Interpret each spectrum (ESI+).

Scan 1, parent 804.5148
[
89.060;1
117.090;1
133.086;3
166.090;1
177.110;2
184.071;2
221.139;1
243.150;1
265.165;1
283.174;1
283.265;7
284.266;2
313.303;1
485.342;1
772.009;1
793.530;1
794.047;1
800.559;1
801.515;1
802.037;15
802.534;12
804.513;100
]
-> By mass alone: 133.086 C6H13O3+, 89.060 C4H9O2+. Commonly read as 133.086 (polyethylene glycol unit), though other structures fit. RT = 7.3 min

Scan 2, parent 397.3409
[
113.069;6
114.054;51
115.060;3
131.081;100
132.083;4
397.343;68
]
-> Ion C23H45N2O3+, likely [M+H]+ of C23H44N2O3; structure open. RT = 7.3 min.
Peak assignments: m/z 397.343 precursor; m/z 131.081 C5H11N2O2+; m/z 114.054 C5H8NO2+
Possible structures for C23H44N2O3 [M+H]+ (probability): CCCCCCCCCCCCCCCCCC(=O)NCCN1CCOC1=O (in silico): 16%; none of these: 84%

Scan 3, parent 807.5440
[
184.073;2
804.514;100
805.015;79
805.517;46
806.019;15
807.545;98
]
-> Ion formula probably C40H80NaO14+. Another ion of the same compound would help confirm this. RT = 7.3 min

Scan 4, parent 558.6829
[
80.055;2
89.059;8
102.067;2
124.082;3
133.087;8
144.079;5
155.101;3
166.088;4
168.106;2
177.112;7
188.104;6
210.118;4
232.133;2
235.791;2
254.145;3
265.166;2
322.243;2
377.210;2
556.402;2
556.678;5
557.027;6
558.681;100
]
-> By mass alone: 89.059 C4H9O2+. Commonly read as 89.059 (polyethylene glycol unit), though other structures fit. RT = 7.3 min

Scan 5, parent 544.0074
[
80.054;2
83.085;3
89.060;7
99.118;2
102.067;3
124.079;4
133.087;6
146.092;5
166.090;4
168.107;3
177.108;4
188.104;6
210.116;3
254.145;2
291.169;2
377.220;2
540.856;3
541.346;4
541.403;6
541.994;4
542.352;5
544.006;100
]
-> By mass alone: 89.060 C4H9O2+, 83.085 C6H11+. Commonly read as 89.060 (polyethylene glycol unit), though other structures fit. RT = 7.3 min

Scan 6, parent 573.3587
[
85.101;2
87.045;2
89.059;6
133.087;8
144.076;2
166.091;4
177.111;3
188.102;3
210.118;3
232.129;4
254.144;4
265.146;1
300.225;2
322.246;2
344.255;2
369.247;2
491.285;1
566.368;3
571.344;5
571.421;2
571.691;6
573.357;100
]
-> By mass alone: 89.059 C4H9O2+, 85.101 C6H13+. Commonly read as 89.059 (polyethylene glycol unit), though other structures fit. RT = 7.3 min

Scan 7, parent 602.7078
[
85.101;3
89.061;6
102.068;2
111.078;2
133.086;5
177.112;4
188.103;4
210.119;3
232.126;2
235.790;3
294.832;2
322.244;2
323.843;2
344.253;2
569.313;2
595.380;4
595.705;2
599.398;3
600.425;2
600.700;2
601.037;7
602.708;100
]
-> By mass alone: 133.086 C6H13O3+, 85.101 C6H13+. Commonly read as 133.086 (polyethylene glycol unit), though other structures fit. RT = 7.3 min

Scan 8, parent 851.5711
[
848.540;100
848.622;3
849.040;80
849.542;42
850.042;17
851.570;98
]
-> Ion formula probably C42H84NaO15+. Another ion of the same compound would help confirm this. RT = 7.3 min
